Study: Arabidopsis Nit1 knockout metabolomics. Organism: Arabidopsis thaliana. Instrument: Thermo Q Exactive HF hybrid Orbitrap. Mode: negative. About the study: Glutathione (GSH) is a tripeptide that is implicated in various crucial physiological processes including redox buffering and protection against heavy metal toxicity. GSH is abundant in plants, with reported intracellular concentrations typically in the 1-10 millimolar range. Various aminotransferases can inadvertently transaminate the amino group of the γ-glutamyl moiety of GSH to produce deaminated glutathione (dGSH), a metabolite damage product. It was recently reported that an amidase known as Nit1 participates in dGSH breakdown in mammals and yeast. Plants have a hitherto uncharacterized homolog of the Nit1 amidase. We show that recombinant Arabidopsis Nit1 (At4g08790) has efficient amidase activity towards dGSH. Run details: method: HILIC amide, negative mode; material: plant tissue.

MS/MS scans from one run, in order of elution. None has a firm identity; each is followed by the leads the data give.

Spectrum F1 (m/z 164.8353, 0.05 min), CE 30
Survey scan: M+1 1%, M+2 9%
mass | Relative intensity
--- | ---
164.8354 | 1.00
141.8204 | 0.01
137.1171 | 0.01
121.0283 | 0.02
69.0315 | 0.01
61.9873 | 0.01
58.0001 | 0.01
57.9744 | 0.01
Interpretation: Reads as inorganic or metal-containing ion. This scan alone may not settle the call.

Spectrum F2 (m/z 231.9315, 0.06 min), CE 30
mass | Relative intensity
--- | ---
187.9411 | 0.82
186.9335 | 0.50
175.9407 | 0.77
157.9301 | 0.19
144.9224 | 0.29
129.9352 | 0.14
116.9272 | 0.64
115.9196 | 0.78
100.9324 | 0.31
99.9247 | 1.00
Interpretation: Reads as inorganic or metal-containing ion.

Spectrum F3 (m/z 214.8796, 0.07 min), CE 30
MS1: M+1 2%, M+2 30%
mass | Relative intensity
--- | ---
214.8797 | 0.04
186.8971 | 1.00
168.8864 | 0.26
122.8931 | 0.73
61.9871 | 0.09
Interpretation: Reads as inorganic or metal-containing ion.
